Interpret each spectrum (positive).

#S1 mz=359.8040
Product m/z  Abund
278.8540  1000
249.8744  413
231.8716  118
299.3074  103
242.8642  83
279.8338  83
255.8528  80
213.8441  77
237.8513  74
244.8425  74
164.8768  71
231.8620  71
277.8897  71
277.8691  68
Reads as inorganic or metal-containing ion. Retention 16.7 min.

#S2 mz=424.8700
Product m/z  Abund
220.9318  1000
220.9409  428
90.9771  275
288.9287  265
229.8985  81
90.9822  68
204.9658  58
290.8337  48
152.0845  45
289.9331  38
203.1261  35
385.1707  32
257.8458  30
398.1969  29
Reads as inorganic or metal-containing ion. Retention 16.6 min.

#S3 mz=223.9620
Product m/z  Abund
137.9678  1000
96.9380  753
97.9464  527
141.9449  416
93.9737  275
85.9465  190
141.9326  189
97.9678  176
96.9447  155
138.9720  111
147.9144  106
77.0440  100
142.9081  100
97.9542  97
Reads as inorganic or metal-containing ion. Retention 17.0 min.

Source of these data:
Source given for the study: cover crops
Preparation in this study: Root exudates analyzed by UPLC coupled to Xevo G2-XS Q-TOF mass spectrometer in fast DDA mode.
Sample metadata: material: root exudate
Project: CoverCrop RootExudates LCMS/MS DDA
